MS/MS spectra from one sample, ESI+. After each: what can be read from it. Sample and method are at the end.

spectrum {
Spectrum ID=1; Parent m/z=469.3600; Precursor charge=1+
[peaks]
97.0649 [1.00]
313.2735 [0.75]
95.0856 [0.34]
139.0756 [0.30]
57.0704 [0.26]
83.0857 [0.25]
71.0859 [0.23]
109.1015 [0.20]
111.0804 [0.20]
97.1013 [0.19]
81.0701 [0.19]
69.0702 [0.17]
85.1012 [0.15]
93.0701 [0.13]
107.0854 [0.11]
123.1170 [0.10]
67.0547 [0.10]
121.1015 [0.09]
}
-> Low-mass fragments fit 123.1170 C9H15+, 111.0804 C7H11O+, 109.1015 C8H13+, 107.0854 C8H11+, 97.1013 C7H13+, 97.0649 C6H9O+, 95.0856 C7H11+, 93.0701 C7H9+, 85.1012 C6H13+, 83.0857 C6H11+, 81.0701 C6H9+, 71.0859 C5H11+, 69.0702 C5H9+, 67.0547 C5H7+, 57.0704 C4H9+. tR 8.0 min.

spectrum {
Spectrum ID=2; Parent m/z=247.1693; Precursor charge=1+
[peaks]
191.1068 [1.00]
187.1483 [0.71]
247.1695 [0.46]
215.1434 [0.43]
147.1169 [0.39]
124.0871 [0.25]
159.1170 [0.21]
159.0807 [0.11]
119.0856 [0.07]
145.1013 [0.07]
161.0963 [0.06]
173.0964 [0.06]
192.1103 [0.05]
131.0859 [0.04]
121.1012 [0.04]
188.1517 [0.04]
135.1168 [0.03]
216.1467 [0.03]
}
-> Best ion formula, uncertain: C16H23O2+. This spectrum alone may not be enough to confirm it. tR 8.0 min.
Peaks: 247.1695 precursor | 215.1434 C15H19O+ | 191.1068 C12H15O2+ | 187.1483 C14H19+ | 173.0964 C12H13O+ | 161.0963 C11H13O+ | 159.1170 C12H15+ | 159.0807 C11H11O+ | 147.1169 C11H15+ | 145.1013 C11H13+ | 119.0856 C9H11+

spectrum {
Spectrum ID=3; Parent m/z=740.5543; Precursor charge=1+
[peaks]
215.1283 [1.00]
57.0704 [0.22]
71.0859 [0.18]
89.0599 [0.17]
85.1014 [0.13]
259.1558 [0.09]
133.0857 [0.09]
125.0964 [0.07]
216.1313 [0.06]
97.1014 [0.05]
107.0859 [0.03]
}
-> Low-mass fragments fit 97.1014 C7H13+, 89.0599 C4H9O2+, 85.1014 C6H13+, 71.0859 C5H11+, 57.0704 C4H9+. Often a marker: 89.0599 (polyethylene glycol unit); isomers are possible. Candidate ion formulas, none certain: C38H78NO12+ 0.14. tR 8.0 min.

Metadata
Organism: Homo sapiens
Mass spectrometer: Q Exactive
Study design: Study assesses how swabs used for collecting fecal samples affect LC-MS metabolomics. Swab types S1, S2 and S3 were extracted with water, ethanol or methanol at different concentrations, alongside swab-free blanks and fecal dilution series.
Material: feces
Extract: 90% methanol
Swab type: S3
Method: C18 RP-UHPLC Q Exactive positive
Title: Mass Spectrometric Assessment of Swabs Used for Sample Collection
Keywords: Swab, metabolomics, GNPS, feces
